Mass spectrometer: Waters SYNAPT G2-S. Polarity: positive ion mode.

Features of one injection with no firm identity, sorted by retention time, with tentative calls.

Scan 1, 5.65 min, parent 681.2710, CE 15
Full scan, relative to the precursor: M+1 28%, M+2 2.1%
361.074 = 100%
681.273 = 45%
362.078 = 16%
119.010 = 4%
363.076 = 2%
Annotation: Candidate ion formulas, none certain: C28H45N2O17+ (score 0.10, explains 92%).

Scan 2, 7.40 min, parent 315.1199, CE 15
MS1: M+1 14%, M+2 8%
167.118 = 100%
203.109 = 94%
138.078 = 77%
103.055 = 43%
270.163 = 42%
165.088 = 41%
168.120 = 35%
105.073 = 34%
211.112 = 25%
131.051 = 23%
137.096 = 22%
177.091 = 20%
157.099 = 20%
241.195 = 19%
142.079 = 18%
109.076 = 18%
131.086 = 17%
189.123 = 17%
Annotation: Low-mass fragments fit 131.086 C10H11+, 103.055 C8H7+.

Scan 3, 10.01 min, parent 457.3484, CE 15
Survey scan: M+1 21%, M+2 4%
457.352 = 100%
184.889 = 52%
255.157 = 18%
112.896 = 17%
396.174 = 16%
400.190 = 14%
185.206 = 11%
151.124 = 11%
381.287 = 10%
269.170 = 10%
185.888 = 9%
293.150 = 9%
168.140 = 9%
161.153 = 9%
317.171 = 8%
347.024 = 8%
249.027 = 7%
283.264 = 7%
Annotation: Low-mass fragments fit 161.153 C9H21O2+, 151.124 C9H15N2+.

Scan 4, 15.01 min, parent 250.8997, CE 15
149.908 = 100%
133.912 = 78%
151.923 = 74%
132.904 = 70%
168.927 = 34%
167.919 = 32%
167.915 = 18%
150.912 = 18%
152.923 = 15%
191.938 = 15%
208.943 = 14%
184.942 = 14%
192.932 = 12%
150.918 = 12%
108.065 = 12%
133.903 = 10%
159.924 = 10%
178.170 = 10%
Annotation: Likely inorganic or metal-containing ion. This scan alone may not settle the call.
